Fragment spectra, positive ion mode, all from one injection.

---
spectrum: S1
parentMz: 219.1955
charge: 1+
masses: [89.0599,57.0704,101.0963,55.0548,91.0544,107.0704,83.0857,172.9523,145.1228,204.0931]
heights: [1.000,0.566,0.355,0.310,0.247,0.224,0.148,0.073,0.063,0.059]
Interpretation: [M+H]+ of C12H26O3, probably 1-[2-(2-butoxyethoxy)ethoxy]butane, CCCCOCCOCCOCCCC. Class: Organooxygen compounds. It comes off at 298 s.
Annotated peaks: 55.0548: C4H7+ | 57.0704: C4H9+ | 83.0857: C6H11+ | 101.0963: C6H13O+ | 107.0704: C4H11O3+ | 145.1228: C8H17O2+ (loss of C4H10O)
Possible structures for C12H26O3 [M+H]+ (probability): 1-[2-(2-butoxyethoxy)ethoxy]butane, CCCCOCCOCCOCCCC: 0.71 | none of these: 0.29

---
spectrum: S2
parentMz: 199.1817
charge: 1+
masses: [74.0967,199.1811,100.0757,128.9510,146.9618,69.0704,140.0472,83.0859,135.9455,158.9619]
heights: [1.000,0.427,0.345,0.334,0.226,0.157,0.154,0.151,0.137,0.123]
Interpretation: C11H23N2O+; most likely C11H22N2O as [M+H]+. No structure assigned. A better scan would help confirm this. It comes off at 300 s.
Annotated peaks: 69.0704: C5H9+ | 74.0967: C4H12N+ | 83.0859: C6H11+ | 100.0757: C5H10NO+ (loss of C6H13N) | 199.1811: C11H23N2O+ precursor
Possible structures for C11H22N2O [M+H]+ (probability): 3-cyclohexyl-1,1-diethylurea, CCN(CC)C(=O)NC1CCCCC1: 0.25 | none of these: 0.75

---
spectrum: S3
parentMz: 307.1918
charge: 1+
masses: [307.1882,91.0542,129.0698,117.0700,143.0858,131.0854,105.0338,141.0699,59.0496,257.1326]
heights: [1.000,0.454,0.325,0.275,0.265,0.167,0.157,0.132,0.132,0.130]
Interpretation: By mass alone: 143.0858 C11H11+, 131.0854 C10H11+, 129.0698 C10H9+, 117.0700 C9H9+, 91.0542 C7H7+, 59.0496 C3H7O+. Tentative formulas, best first: C19H23N4+, score 0.25; C18H27O4+, score 0.15. It comes off at 301 s.

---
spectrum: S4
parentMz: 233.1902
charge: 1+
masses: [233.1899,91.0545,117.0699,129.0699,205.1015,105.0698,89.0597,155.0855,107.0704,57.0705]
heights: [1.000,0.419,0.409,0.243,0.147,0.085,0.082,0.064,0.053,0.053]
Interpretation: [M+H]+ of C16H24O; best candidate, uncertain: p-Octylacetophenone, CCCCCCCCc1ccc(C(C)=O)cc1. It comes off at 301 s.
Annotated peaks: 57.0705: C4H9+ | 91.0545: C7H7+ | 105.0698: C8H9+ | 117.0699: C9H9+ | 233.1899: C16H25O+ precursor
Possible structures for C16H24O [M+H]+ (probability): p-Octylacetophenone, CCCCCCCCc1ccc(C(C)=O)cc1: 0.52 | none of these: 0.48

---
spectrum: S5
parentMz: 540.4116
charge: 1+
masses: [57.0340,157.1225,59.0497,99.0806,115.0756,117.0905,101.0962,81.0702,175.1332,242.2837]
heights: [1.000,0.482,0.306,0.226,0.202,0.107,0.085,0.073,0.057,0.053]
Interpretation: C27H58NO9+; most likely C27H54O9 as [M+NH4]+. No structure assigned. Class: Organooxygen compounds. It comes off at 302 s.
Annotated peaks: 57.0340: C3H5O+ | 59.0497: C3H7O+ | 81.0702: C6H9+ | 99.0806: C6H11O+ | 101.0962: C6H13O+ | 115.0756: C6H11O2+ | 117.0905: C6H13O2+ | 157.1225: C9H17O2+ | 175.1332: C9H19O3+ | 242.2837: C16H36N+
Possible structures for C27H54O9 [M+NH4]+ (probability): C=CCOCC(C)OCC(C)OCC(C)OCC(C)OCC(C)OCC(C)OCC(C)OCC(C)O (in silico): 0.19 | C=CCOC(C)COC(C)COC(C)COC(C)COC(C)COC(C)COC(C)COC(C)CO (in silico): 0.03 | none of these: 0.78

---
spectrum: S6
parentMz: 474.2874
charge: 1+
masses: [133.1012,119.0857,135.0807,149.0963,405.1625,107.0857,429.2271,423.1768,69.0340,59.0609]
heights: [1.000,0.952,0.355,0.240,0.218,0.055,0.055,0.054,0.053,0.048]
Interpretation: Tentative composition C27H40NO6+. It comes off at 302 s.
Annotated peaks: 69.0340: C4H5O+ | 107.0857: C8H11+ | 119.0857: C9H11+ | 133.1012: C10H13+ | 135.0807: C9H11O+ | 149.0963: C10H13O+ | 429.2271: C25H33O6+ (loss of C2H7N)

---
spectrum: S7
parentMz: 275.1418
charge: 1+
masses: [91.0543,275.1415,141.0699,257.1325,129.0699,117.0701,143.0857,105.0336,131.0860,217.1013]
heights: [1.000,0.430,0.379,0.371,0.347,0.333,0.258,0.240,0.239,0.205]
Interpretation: C20H19O+; most likely C20H18O as [M+H]+. No structure assigned. It comes off at 303 s.
Annotated peaks: 91.0543: C7H7+ | 105.0336: C7H5O+ | 117.0701: C9H9+ | 129.0699: C10H9+ | 131.0860: C10H11+ | 141.0699: C11H9+ | 143.0857: C11H11+ | 217.1013: C17H13+ (loss of C3H6O) | 257.1325: C20H17+ (loss of H2O) | 275.1415: C20H19O+ precursor

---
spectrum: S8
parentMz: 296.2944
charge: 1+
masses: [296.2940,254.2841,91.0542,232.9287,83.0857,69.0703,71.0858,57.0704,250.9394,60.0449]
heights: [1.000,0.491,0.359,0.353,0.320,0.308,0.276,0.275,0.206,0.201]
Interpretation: Ion formula C19H38NO+; adduct and structure open. A better scan would help confirm this. It comes off at 304 s.
Annotated peaks: 57.0704: C4H9+ | 60.0449: C2H6NO+ | 69.0703: C5H9+ | 71.0858: C5H11+ | 83.0857: C6H11+ | 91.0542: C7H7+ | 254.2841: C17H36N+ (loss of C2H2O) | 296.2940: C19H38NO+ precursor

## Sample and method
Species: Homo sapiens
MS platform: Q Exactive
Preparation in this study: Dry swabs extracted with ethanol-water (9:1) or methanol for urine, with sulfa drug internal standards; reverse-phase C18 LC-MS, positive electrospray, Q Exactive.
Method: C18 positive ESI, Q Exactive
Material: standard mix of compounds
Run type: standard
Dataset: Amerindians UrbanizationGradient
Repository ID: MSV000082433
